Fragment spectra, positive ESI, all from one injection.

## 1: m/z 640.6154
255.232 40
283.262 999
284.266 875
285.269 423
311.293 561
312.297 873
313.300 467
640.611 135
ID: Best ion formula, uncertain: C40H80NO4+. The selected precursor is its M+2 isotope peak. Elutes at 13.0 min.

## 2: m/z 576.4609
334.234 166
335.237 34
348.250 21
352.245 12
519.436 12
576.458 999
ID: Likely NAGly 15:0/16:0, CCCCCCCCCCCCCCC(=O)OC(CCCCCCCC)CCCCCCC(=O)NCC(=O)O or a close isomer (C33H63NO5, [M+Na]+). Class: Carboxylic acids and derivatives. Elutes at 13.1 min.
Structure candidates for C33H63NO5 [M+Na]+, most likely first: Topostin B-553, CCCCCCCCCCCCCC(CC(=O)NCC(=O)O)OC(=O)CCCCCCCCCCCC(C)C 0.29 | NAGly 15:0/16:0, CCCCCCCCCCCCCCC(=O)OC(CCCCCCCC)CCCCCCC(=O)NCC(=O)O 0.26 | CC(C)CCCCCCCCCCCC(=O)OC(CCCCCCCCCCC(C)C)CC(=O)NCC(=O)O 0.08 | CC(C)CCCCCCCCCCCC(CC(=O)NCC(=O)O)OC(=O)CCCCCCCCCCC(C)C 0.05 | none of these 0.32
Fragment ions: m/z 576.458 C33H63NNaO5+ precursor | m/z 519.436 C31H60NaO4+ loss of C2H3NO | m/z 352.245 C18H35NNaO4+ | m/z 348.250 C19H35NNaO3+ | m/z 334.234 C18H33NNaO3+

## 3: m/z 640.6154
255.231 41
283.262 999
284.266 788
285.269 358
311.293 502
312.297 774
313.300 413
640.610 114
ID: Best ion formula, uncertain: C40H80NO4+. The selected precursor is its M+2 isotope peak. Elutes at 13.2 min.

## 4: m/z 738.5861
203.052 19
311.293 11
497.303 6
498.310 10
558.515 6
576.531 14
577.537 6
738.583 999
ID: Probably HexCer 35:0;O2, C41H81NO8, as [M+Na]+. Elutes at 13.2 min.
Fragment ions: m/z 738.583 C41H81NNaO8+ precursor | m/z 576.531 C35H71NNaO3+ | m/z 311.293 C20H39O2+ | m/z 203.052 C6H12NaO6+

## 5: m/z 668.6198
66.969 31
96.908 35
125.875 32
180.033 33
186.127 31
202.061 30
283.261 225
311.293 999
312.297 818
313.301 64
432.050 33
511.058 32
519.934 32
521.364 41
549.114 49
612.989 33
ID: Best ion formula, uncertain: C41H82NO5+. Elutes at 13.3 min.
Fragment ions: m/z 311.293 C20H39O2+ | m/z 283.261 C18H35O2+

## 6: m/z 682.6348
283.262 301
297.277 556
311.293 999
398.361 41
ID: Best ion formula, uncertain: C42H84NO5+. Elutes at 13.5 min.
Structure candidates for C42H83NO5 [M+H]+, most likely first: CCCCCCCCCCCCCCCCCC(=O)OCCN(CCO)CCOC(=O)CCCCCCCCCCCCCCCCC 0.30 | none of these 0.70
Fragment ions: m/z 398.361 C24H48NO3+ | m/z 311.293 C20H39O2+ | m/z 297.277 C19H37O2+ | m/z 283.262 C18H35O2+

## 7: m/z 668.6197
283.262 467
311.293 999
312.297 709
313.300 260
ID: Best ion formula, uncertain: C41H82NO5+. Elutes at 13.6 min.
Fragment ions: m/z 311.293 C20H39O2+ | m/z 283.262 C18H35O2+

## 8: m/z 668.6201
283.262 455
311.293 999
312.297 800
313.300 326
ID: Best ion formula, uncertain: C41H82NO5+. Elutes at 13.8 min.
Fragment ions: m/z 311.293 C20H39O2+ | m/z 283.262 C18H35O2+

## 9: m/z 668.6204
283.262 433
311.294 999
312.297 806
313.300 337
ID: Best ion formula, uncertain: C41H82NO5+. Elutes at 13.8 min.
Fragment ions: m/z 311.294 C20H39O2+ | m/z 283.262 C18H35O2+

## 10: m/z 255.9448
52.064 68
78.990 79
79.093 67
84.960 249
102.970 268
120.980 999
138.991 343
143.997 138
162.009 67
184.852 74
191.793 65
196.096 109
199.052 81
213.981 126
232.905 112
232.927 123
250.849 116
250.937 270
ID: Reads as inorganic or metal-containing ion. Elutes at 14.0 min.

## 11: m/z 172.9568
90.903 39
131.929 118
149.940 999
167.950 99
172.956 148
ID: Reads as inorganic or metal-containing ion. Elutes at 14.0 min.

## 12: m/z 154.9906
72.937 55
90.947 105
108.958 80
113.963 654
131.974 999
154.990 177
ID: Reads as inorganic or metal-containing ion. Elutes at 14.0 min.

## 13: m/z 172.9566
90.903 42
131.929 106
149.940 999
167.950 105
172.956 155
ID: Reads as inorganic or metal-containing ion. Elutes at 14.1 min.

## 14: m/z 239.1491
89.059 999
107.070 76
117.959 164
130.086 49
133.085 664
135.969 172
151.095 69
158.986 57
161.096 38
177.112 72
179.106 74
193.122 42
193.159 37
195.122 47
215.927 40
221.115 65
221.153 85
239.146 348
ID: [M+H]+ of C10H22O6; a weak lead is pentaethylene glycol, OCCOCCOCCOCCOCCO or something close to it. A better scan would help confirm this. Elutes at 14.1 min.
Structure candidates for C10H22O6 [M+H]+, most likely first: pentaethylene glycol, OCCOCCOCCOCCOCCO 0.39 | none of these 0.61
Fragment ions: m/z 239.146 C10H23O6+ precursor | m/z 195.122 C8H19O5+ loss of C2H4O | m/z 177.112 C8H17O4+ loss of C2H6O2 | m/z 151.095 C6H15O4+ loss of C4H8O2 | m/z 133.085 C6H13O3+ | m/z 107.070 C4H11O3+ | m/z 89.059 C4H9O2+

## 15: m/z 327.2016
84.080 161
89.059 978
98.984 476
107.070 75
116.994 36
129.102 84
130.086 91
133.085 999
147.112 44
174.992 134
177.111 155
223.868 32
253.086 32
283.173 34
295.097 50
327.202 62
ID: By mass alone: 133.085 C6H13O3+, 130.086 C6H12NO2+, 129.102 C6H13N2O+, 107.070 C4H11O3+, 89.059 C4H9O2+, 84.080 C5H10N+. No confident formula. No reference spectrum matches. Elutes at 14.1 min.

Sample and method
Source given for the study: environmental samples
MS platform: LTQ Orbitrap Elite
Study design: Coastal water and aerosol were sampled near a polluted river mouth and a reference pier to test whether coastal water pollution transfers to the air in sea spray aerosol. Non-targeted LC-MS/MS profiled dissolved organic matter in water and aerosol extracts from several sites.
Site: Tijuana River
Setting: river water (Tijuana River)
Method: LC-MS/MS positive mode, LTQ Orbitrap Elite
Extract: PPL solid-phase extraction
Material: seawater or river water
Latitude and longitude as deposited: 32.55 N, 117.08 W
Title: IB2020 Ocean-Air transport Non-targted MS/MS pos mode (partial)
